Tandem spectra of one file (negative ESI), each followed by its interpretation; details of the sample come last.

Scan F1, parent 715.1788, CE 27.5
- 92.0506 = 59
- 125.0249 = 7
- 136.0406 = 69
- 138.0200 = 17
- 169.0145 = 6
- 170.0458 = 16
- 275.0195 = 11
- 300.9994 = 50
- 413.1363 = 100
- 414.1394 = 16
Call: Low-mass fragments fit 125.0249 C6H5O3-, 92.0506 C6H6N-. Candidate ion formulas, none certain: C36H31N2O14- (score 0.22, explains 81%); C37H35N2O9S2- (score 0.17, explains 90%).

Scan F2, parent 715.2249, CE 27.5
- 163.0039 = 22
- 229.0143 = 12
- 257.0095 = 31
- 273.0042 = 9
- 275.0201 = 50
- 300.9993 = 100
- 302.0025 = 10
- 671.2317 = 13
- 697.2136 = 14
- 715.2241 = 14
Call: Losses from the precursor: H2O to 697.2136. Candidate ion formulas, none certain: C33H41F2O13S- (score 0.34, explains 92%); C36H35N4O12- (score 0.17, explains 87%).

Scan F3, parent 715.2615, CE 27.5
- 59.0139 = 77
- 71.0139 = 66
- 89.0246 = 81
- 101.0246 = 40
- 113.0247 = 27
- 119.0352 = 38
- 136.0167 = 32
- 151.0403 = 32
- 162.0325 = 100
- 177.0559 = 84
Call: [M-H]- of C36H44O15; a weak lead is COc1cc(C(O)C(COC2OC(CO)C(O)C(O)C2O)Oc2ccc(C3OCC4C(c5ccc(O)c(OC)c5)OCC34)cc2OC)ccc1O or something close to it.
Fragment ions: 177.0559 = C10H9O3- | 162.0325 = C9H6O3-• | 151.0403 = C8H7O3- | 136.0167 = C7H4O3-• | 119.0352 = C4H7O4- | 113.0247 = C5H5O3- | 101.0246 = C4H5O3- | 89.0246 = C3H5O3- | 71.0139 = C3H3O2- | 59.0139 = C2H3O2-

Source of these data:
Source given for the study: Persicaria chinensis
Mass spectrometer: Q Exactive
Study: Reference metabolome of Persicaria chinensis, several tissues, redundant spectra removed
